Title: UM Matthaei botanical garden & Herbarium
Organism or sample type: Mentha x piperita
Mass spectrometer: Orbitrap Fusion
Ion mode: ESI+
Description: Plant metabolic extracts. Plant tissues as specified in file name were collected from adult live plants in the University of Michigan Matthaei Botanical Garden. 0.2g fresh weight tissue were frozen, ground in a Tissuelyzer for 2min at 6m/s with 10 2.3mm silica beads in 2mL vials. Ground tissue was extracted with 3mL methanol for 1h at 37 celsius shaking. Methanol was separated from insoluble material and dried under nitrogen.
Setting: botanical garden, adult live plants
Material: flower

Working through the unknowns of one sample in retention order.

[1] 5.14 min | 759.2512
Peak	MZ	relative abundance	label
1	613.191	134	C31H33O13+
2	595.182	110	C31H31O12+
3	558.035	35
4	451.140	779	C25H23O8+
5	433.129	1000	C25H21O7+
6	405.135	140	C24H21O6+
7	348.712	36
8	343.117	85	C19H19O6+
9	339.051	74	C18H11O7+
10	325.108	76	C19H17O5+
11	299.127	38
12	297.117	37
13	287.080	67
14	286.079	79
15	285.078	45	C16H13O5+
16	281.118	61	C18H17O3+
17	155.029	31
18	153.018	220	C7H5O4+
19	85.029	50	C4H5O2+
20	72.879	29
21	71.050	36
-> Tentative composition C37H43O17+. (p = 0.68)

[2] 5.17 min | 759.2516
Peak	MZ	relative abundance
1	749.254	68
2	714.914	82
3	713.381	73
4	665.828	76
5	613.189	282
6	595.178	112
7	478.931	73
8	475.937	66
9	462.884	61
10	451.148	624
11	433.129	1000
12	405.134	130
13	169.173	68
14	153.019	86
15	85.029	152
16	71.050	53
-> Small ions: 85.029 C4H5O2+, 71.050 C4H7O+. No confident formula. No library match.

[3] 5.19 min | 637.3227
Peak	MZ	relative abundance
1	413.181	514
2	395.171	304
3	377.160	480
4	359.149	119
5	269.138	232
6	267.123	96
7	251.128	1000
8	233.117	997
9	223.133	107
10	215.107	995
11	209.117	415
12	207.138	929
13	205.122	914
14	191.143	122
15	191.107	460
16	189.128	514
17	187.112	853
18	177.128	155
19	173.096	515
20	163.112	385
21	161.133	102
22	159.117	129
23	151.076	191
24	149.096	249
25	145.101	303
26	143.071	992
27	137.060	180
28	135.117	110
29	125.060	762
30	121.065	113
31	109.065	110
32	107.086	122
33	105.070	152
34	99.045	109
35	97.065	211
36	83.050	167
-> Ranked ion formulas (unconfirmed): C33H49O12+, score 0.68. The first would be C33H48O12 as [M+H]+. Assuming C33H49O12+: main product ions: 413.181 C20H29O9+, 395.171 C20H27O8+, 377.160 C20H25O7+, 359.149 C20H23O6+, 269.138 C14H21O5+, 267.123 C14H19O5+, 251.128 C14H19O4+, 233.117 C14H17O3+, 223.133 C13H19O3+, 215.107 C14H15O2+, 209.117 C12H17O3+, 207.138 C13H19O2+, 205.122 C13H17O2+, 191.143 C13H19O+, 191.107 C12H15O2+, 189.128 C13H17O+, 187.112 C13H15O+, 177.128 C12H17O+, 173.096 C12H13O+, 163.112 C11H15O+, 161.133 C12H17+, 159.117 C12H15+, 151.076 C9H11O2+, 149.096 C10H13O+, 145.101 C11H13+, 143.071 C7H11O3+, 137.060 C8H9O2+, 135.117 C10H15+, 125.060 C7H9O2+, 121.065 C8H9O+, 109.065 C7H9O+, 107.086 C8H11+, 105.070 C8H9+, 99.045 C5H7O2+, 97.065 C6H9O+, 83.050 C5H7O+. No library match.

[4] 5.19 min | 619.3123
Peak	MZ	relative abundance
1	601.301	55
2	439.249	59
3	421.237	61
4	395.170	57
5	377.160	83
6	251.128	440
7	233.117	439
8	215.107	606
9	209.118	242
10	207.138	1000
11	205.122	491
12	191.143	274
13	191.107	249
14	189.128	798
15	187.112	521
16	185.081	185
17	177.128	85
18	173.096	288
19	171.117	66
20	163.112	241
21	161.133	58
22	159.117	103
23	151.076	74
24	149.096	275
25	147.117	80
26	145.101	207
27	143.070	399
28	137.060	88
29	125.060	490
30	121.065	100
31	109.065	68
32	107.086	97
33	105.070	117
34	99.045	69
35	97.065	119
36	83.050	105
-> Ranked ion formulas (unconfirmed): C33H47O11+, score 0.85. The first would be C33H46O11 as [M+H]+. Assuming C33H47O11+: main product ions: 601.301 C33H45O10+, 439.249 C27H35O5+, 421.237 C27H33O4+, 395.170 C20H27O8+, 377.160 C20H25O7+, 251.128 C14H19O4+, 233.117 C14H17O3+, 215.107 C14H15O2+, 209.118 C12H17O3+, 207.138 C13H19O2+, 205.122 C13H17O2+, 191.143 C13H19O+, 191.107 C12H15O2+, 189.128 C13H17O+, 187.112 C13H15O+, 185.081 C9H13O4+, 177.128 C12H17O+, 173.096 C12H13O+, 171.117 C13H15+, 163.112 C11H15O+, 161.133 C12H17+, 159.117 C12H15+, 151.076 C9H11O2+, 149.096 C10H13O+, 147.117 C11H15+, 145.101 C11H13+, 143.070 C7H11O3+, 137.060 C8H9O2+, 125.060 C7H9O2+, 121.065 C8H9O+, 109.065 C7H9O+, 107.086 C8H11+, 105.070 C8H9+, 99.045 C5H7O2+, 97.065 C6H9O+, 83.050 C5H7O+. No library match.

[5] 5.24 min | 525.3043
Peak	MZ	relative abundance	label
1	525.304	1000	C26H46NaO9+ precursor
2	463.225	24
3	371.169	32	C16H28NaO8+
4	347.255	121	C20H36NaO3+
5	345.240	51	C20H34NaO3+
6	289.053	46	C9H14NaO9+
7	287.036	25
8	203.055	31	C8H11O6+
9	92.895	15
-> C26H46NaO9+; most likely C26H46O9 as [M+Na]+. No structure assigned. (p = 0.90)

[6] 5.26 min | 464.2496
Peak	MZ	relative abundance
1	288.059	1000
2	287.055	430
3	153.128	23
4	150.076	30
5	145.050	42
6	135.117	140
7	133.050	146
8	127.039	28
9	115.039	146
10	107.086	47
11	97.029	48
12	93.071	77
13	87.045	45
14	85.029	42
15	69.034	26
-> The ion is C21H38NO10+. Some main peaks are unassigned, so the spectrum may be mixed.

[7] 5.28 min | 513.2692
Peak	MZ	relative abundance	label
1	513.273	462	C26H41O10+ precursor
2	459.332	35
3	455.715	36
4	432.441	38
5	407.690	35
6	401.143	109
7	389.170	35
8	329.161	49	C16H25O7+
9	311.150	69	C16H23O6+
10	293.139	82	C16H21O5+
11	185.118	444	C10H17O3+
12	169.123	60	C10H17O2+
13	167.107	1000	C10H15O2+
14	151.112	64	C10H15O+
15	149.096	694	C10H13O+
16	121.102	60	C9H13+
17	111.081	81	C7H11O+
18	81.070	105	C6H9+
-> [M+H]+ of C26H40O10; a weak lead is Cuniloside, CC(C)(O)C1CC=C(C(=O)OCC2OC(OC(=O)C3=CCC(C(C)(C)O)CC3)C(O)C(O)C2O)CC1 or something close to it. (p = 0.69).
Candidates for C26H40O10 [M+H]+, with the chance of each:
0.11 Cuniloside, CC(C)(O)C1CC=C(C(=O)OCC2OC(OC(=O)C3=CCC(C(C)(C)O)CC3)C(O)C(O)C2O)CC1
0.89 not listed

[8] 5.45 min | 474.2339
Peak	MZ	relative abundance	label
1	474.228	28
2	410.127	30
3	317.084	23
4	231.050	37
5	181.123	1000	C11H17O2+
6	163.112	367	C11H15O+
7	159.029	27
8	145.101	111	C11H13+
9	145.049	63	C6H9O4+
10	135.117	67	C10H15+
11	127.039	94	C6H7O3+
12	121.101	120	C9H13+
13	121.065	70	C8H9O+
14	95.996	28
15	93.071	36
16	85.029	43	C4H5O2+
17	70.066	28
-> C22H36NO10+; most likely C22H32O10 as [M+NH4]+. No structure assigned. (p = 0.81)

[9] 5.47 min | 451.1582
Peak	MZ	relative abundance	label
1	451.157	1000	C20H28NaO10+ precursor
2	433.112	47
3	407.168	692	C19H28NaO8+ (CO2 lost)
4	407.115	24
5	405.155	55
6	389.158	54	C19H26NaO7+ (CH2O3 lost)
7	383.103	201
8	365.158	250	C17H26NaO7+ (C3H2O3 lost)
9	365.091	115
10	347.080	36
11	307.081	48
12	306.008	29
13	301.032	77
14	281.070	37
15	279.044	35
16	271.044	34
17	237.028	128
18	235.205	40	C16H27O+
19	227.052	34
20	219.018	201
21	203.103	41
22	203.021	46
23	177.008	31
24	127.039	49	C6H7O3+
25	110.142	24
26	109.029	31	C6H5O2+
27	95.086	31	C7H11+
28	85.029	31	C4H5O2+
-> C20H28NaO10+; most likely C20H28O10 as [M+Na]+. No structure assigned. This scan alone may not settle the call. (p = 0.90)

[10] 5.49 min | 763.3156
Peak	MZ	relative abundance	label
1	763.316	1000	C36H52NaO16+ precursor
2	601.262	313	C30H42NaO11+
3	587.118	137
4	583.251	28	C30H40NaO10+
5	539.264	190
6	484.208	32	C25H33NaO8+•
7	437.053	148	C13H18NaO15+
8	435.164	19
9	435.107	32
10	177.055	39	C10H9O3+
11	157.033	18
12	108.036	18
13	77.911	19
14	68.897	17
-> C36H52NaO16+; most likely C36H52O16 as [M+Na]+. No structure assigned. (p = 0.71)

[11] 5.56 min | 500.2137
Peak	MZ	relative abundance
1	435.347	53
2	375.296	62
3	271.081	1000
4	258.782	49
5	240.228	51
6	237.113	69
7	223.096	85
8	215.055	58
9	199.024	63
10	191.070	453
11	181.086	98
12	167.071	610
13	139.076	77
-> Ranked ion formulas (unconfirmed): C23H34NO11+, score 0.64. The first would be C23H30O11 as [M+NH4]+. Assuming C23H34NO11+: peaks explained: 271.081 C12H15O7+, 237.113 C13H17O4+, 223.096 C12H15O4+, 215.055 C9H11O6+, 199.024 C8H7O6+, 191.070 C11H11O3+, 181.086 C10H13O3+, 167.071 C9H11O3+, 139.076 C8H11O2+. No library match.

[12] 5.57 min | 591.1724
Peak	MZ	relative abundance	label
1	591.171	115	C28H31O14+ precursor
2	445.114	111	C22H21O10+
3	285.076	1000	C16H13O5+
-> C28H31O14+; most likely C28H30O14 as [M+H]+. No structure assigned. This scan alone may not settle the call. (p = 0.89)

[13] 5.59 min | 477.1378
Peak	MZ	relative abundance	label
1	459.125	153
2	445.112	241	C22H21O10+ (CH4O lost)
3	431.069	86
4	385.238	78
5	315.087	1000	C17H15O6+
6	312.987	79
7	301.071	742	C16H13O6+
8	258.984	60
9	223.022	108
10	205.011	65
11	149.939	46
12	132.151	52
13	131.048	51
-> The ion is C23H25O11+. This scan alone may not settle the call. (p = 0.93).
Candidates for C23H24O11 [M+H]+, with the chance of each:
0.11 COc1c(OC2OC(CO)C(OC)C(O)C2O)cc2oc(-c3ccc(O)cc3)cc(=O)c2c1O
0.04 COc1cc2oc(-c3ccc(O)cc3)cc(=O)c2c(OC2OC(CO)C(O)C(O)C2O)c1OC
0.85 not listed

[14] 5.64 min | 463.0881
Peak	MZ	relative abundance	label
1	463.087	187	C21H19O12+ precursor
2	287.055	1000	C15H11O6+
3	207.099	40
4	191.107	36
5	123.056	31
-> [M+H]+ of C21H18O12; a weak lead is Luteolin 7-glucuronide, O=C(O)C1OC(Oc2cc(O)c3c(=O)cc(-c4ccc(O)c(O)c4)oc3c2)C(O)C(O)C1O or something close to it. Class: Flavonoids. (p = 0.65).
Candidates, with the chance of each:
0.13 Luteolin 7-glucuronide, O=C(O)C1OC(Oc2cc(O)c3c(=O)cc(-c4ccc(O)c(O)c4)oc3c2)C(O)C(O)C1O as [M+H]+
0.13 Scutellarein-7-glucuronide, O=C(O)C1OC(Oc2cc3oc(-c4ccc(O)cc4)cc(=O)c3c(O)c2O)C(O)C(O)C1O as [M+H]+
0.08 O=C(O)C1OC(Oc2cc(O)c3cc(O)c(-c4ccc(O)c(O)c4)[o+]c3c2)C(O)C(O)C1O as [M]+
0.05 O=C(O)C1OC(Oc2cc3c(O)cc(O)cc3[o+]c2-c2ccc(O)c(O)c2)C(O)C(O)C1O as [M]+
0.61 not listed

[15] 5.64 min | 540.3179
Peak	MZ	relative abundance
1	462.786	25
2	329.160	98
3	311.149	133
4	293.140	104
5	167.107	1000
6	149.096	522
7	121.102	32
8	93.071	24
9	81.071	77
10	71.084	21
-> Ranked ion formulas (unconfirmed): C28H46NO9+, score 0.53; C29H50NO4S2+, score 0.10. Assuming C28H46NO9+: fragment formulas: 329.160 C16H25O7+, 311.149 C16H23O6+, 293.140 C16H21O5+, 167.107 C10H15O2+, 149.096 C10H13O+, 81.071 C6H9+. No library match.

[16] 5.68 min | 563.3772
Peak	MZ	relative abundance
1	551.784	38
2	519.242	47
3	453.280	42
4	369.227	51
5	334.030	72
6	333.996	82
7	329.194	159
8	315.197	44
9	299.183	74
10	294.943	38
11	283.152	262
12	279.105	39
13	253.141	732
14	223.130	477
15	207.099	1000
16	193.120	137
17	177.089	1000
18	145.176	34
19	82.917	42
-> Ranked ion formulas (unconfirmed): C27H56NaO10+, score 0.55. The first would be C27H56O10 as [M+Na]+. Assuming C27H56NaO10+: assigned ions: 329.194 C15H30NaO6+, 299.183 C14H28NaO5+. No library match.
